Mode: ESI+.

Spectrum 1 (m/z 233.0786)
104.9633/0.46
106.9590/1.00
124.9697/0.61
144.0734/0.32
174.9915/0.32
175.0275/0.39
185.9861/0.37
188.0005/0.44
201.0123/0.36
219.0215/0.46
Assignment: Formula: undetermined. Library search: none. The spectrum may be mixed. Eluted at 18.0 min. Energy setting: 32.

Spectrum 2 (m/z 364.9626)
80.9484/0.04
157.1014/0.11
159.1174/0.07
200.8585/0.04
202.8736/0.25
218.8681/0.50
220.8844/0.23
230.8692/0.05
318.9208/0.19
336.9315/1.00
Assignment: Reads as inorganic or metal-containing ion. Eluted at 18.1 min. Energy setting: 32.

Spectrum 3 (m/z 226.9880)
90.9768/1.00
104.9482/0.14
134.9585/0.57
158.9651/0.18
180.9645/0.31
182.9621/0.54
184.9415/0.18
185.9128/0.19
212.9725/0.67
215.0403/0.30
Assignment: Reads as inorganic or metal-containing ion. The spectrum may be mixed. Eluted at 18.1 min. Energy setting: 32.

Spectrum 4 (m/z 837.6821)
71.0712/0.04
86.0942/0.34
146.9819/0.35 [C2H5NaO4P+]
392.3891/0.03
614.6241/0.04 [C42H80NO+]
654.6163/1.00 [C42H81NNaO2+]
778.6083/0.71 [C44H86NNaO6P+ (C3H9N lost)]
837.6851/0.42 [C47H95N2NaO6P+ (precursor)]
Assignment: Likely the lipid SM 42:1;O2 (C47H95N2O6P, [M+Na]+). Eluted at 17.9 min. Energy setting: 32.

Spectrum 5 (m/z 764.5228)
57.0702/0.13 [C4H9+]
67.0545/0.11 [C5H7+]
71.0856/0.10 [C5H11+]
81.0702/0.13 [C6H9+]
91.0543/0.15 [C7H7+]
95.0858/0.15 [C7H11+]
117.0705/0.13 [C9H9+]
131.0859/0.11 [C10H11+]
184.0740/0.12 [C5H15NO4P+]
623.5016/1.00
Assignment: Ion formula C43H75NO8P+; adduct and structure open. Likely class: Glycerophospholipids. Eluted at 18.1 min. Energy setting: 32.

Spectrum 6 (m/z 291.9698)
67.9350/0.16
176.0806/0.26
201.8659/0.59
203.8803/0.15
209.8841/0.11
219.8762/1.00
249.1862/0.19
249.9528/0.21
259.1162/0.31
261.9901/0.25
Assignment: Reads as inorganic or metal-containing ion. Eluted at 18.0 min. Energy setting: 32.

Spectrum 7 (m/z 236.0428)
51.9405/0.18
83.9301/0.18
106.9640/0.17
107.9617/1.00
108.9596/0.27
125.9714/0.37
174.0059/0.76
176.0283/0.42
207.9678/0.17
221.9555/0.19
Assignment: Reads as inorganic or metal-containing ion. The spectrum may be mixed. Eluted at 18.0 min. Energy setting: 32.

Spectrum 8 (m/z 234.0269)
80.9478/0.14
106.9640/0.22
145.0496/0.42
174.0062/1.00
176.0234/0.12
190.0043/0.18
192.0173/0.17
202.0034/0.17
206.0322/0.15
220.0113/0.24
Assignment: Neutral losses: C2H4O2 to 174.0062. By mass alone: 145.0496 C6H9O4+. Tentative formulas, best first: C6H9N3O5P+ (score 0.09, explains 53%). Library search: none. The spectrum may be mixed. Eluted at 17.9 min. Energy setting: 32.

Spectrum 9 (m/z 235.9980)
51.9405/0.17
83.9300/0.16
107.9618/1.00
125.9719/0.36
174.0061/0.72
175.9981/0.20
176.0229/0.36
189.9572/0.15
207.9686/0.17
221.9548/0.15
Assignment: Reads as inorganic or metal-containing ion. The spectrum may be mixed. Eluted at 18.1 min. Energy setting: 32.

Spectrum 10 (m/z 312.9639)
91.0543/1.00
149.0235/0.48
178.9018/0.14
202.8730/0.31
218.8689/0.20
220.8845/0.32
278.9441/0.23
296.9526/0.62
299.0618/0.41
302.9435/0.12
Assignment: Reads as inorganic or metal-containing ion. The spectrum may be mixed. Eluted at 18.1 min. Energy setting: 32.

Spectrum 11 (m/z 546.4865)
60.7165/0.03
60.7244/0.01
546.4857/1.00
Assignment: Ion formula C33H65NNaO3+; adduct and structure open. This ion alone may not settle the call. Eluted at 17.9 min. Energy setting: 32.

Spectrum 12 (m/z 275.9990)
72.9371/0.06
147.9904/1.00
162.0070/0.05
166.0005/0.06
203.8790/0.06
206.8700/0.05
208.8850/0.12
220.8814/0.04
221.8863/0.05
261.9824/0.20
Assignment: Reads as inorganic or metal-containing ion. Eluted at 18.0 min. Energy setting: 32.

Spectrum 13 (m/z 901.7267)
67.0544/0.07 [C5H7+]
81.0699/0.09 [C6H9+]
93.0701/0.03 [C7H9+]
95.0856/0.08 [C7H11+]
109.1011/0.04 [C8H13+]
123.1171/0.02 [C9H15+]
263.2371/0.02 [C18H31O+]
599.5046/0.11 [C39H67O4+]
621.4874/0.20
901.7263/1.00 [C57H98NaO6+ (precursor)]
Assignment: Tentative composition C57H98NaO6+. Eluted at 18.1 min. Energy setting: 32.

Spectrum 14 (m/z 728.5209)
57.0703/0.09 [C4H9+]
71.0858/0.07 [C5H11+]
86.0965/0.32 [C5H12N+]
95.0856/0.07 [C7H11+]
146.9819/1.00 [C2H5NaO4P+]
523.4711/0.20
544.4963/0.07
545.4541/0.30 [C33H62NaO4+]
669.4493/0.23 [C35H67NaO8P+ (C3H9N lost)]
728.5173/0.25 [C38H76NNaO8P+ (precursor)]
Assignment: Ion C38H76NNaO8P+, likely [M+Na]+ of C38H76NO8P; structure open. Likely class: Glycerophospholipids. Eluted at 17.9 min. Energy setting: 32.

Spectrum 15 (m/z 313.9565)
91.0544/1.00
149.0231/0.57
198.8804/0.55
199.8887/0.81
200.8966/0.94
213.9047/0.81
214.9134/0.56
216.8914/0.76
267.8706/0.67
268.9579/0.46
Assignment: Reads as inorganic or metal-containing ion. Eluted at 18.0 min. Energy setting: 32.

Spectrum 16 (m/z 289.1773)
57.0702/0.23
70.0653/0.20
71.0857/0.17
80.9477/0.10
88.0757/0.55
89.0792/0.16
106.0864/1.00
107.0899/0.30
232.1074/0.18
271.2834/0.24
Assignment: By mass alone: 106.0864 C4H12NO2+, 88.0757 C4H10NO+, 71.0857 C5H11+, 70.0653 C4H8N+, 57.0702 C4H9+. Often a marker: 70.0653 (proline immonium); isomers are possible. Formula: undetermined. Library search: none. The spectrum may be mixed. Eluted at 18.1 min. Energy setting: 32.

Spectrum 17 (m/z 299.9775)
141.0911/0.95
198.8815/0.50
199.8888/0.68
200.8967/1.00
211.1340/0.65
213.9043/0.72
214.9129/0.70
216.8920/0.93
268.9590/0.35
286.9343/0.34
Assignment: Reads as inorganic or metal-containing ion. The spectrum may be mixed. Eluted at 18.1 min. Energy setting: 32.

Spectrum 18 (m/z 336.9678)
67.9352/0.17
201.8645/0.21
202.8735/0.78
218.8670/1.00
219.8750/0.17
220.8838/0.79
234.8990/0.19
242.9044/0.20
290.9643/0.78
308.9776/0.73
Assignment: Reads as inorganic or metal-containing ion. The spectrum may be mixed. Eluted at 18.1 min. Energy setting: 32.

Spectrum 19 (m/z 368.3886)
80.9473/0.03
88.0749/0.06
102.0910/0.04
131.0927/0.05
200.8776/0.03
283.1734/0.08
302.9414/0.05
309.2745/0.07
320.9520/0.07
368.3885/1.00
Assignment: Ion formula C24H50NO+; adduct and structure open. This scan alone may not settle the call. Eluted at 18.0 min. Energy setting: 32.

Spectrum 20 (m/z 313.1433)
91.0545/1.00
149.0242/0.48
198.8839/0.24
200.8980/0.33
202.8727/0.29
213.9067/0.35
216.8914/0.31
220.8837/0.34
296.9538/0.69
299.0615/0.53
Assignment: By mass alone: 91.0545 C7H7+. Often a marker: 91.0545 (benzyl or tropylium); isomers are possible. Formula: undetermined. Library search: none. The spectrum may be mixed. Eluted at 18.1 min. Energy setting: 32.

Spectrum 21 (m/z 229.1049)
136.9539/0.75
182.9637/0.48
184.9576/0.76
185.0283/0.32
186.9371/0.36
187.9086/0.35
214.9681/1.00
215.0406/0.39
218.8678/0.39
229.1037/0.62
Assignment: Reads as inorganic or metal-containing ion. The spectrum may be mixed. Eluted at 17.9 min. Energy setting: 32.

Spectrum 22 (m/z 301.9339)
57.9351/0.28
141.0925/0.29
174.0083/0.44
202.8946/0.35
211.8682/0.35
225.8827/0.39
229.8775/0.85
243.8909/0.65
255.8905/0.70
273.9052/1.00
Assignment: Reads as inorganic or metal-containing ion. The spectrum may be mixed. Eluted at 18.0 min. Energy setting: 32.

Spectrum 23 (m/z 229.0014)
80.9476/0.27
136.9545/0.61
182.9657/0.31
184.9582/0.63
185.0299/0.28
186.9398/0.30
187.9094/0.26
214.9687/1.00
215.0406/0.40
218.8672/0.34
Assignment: Reads as inorganic or metal-containing ion. The spectrum may be mixed. Eluted at 18.1 min. Energy setting: 32.

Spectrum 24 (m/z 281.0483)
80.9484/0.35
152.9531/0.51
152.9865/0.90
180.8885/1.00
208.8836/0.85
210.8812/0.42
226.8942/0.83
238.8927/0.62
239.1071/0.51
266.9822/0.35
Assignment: Reads as inorganic or metal-containing ion. Eluted at 18.1 min. Energy setting: 32.

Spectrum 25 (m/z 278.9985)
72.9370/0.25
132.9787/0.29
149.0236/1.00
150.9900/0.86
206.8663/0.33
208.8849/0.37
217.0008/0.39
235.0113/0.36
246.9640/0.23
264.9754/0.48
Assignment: Reads as inorganic or metal-containing ion. The spectrum may be mixed. Eluted at 18.1 min. Energy setting: 32.

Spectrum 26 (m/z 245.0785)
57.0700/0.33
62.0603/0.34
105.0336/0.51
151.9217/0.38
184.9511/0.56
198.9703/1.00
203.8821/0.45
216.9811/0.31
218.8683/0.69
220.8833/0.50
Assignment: By mass alone: 62.0603 C2H8NO+, 57.0700 C4H9+. Formula: undetermined. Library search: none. The spectrum may be mixed. Eluted at 18.0 min. Energy setting: 32.

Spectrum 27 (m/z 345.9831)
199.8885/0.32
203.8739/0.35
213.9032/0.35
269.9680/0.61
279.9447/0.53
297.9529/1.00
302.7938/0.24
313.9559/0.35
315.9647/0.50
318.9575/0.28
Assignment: Reads as inorganic or metal-containing ion. Eluted at 17.9 min. Energy setting: 32.

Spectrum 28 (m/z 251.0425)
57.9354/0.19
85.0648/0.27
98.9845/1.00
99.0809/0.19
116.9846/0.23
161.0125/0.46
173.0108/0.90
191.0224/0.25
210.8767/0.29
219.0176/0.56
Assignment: Neutral losses: CH4O to 219.0176. By mass alone: 99.0809 C6H11O+, 85.0648 C5H9O+. Formula: undetermined. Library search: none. The spectrum may be mixed. Eluted at 17.9 min. Energy setting: 32.

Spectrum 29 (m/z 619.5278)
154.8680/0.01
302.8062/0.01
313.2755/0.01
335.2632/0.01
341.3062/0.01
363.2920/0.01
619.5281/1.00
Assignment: Ion formula C37H72NaO5+; adduct and structure open. This ion alone may not settle the call. Eluted at 17.9 min. Energy setting: 32.

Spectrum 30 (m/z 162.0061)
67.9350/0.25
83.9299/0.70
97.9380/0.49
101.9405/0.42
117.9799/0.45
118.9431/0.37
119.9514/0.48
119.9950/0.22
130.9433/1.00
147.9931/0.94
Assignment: Reads as inorganic or metal-containing ion. The spectrum may be mixed. Eluted at 18.0 min. Energy setting: 32.

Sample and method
Source: Homo sapiens
Mass spectrometer: Thermo Q Exactive HF-X Orbitrap
Clinical group: low semen quality
Material: seminal plasma
Birth outcome: Not-live birth
Sample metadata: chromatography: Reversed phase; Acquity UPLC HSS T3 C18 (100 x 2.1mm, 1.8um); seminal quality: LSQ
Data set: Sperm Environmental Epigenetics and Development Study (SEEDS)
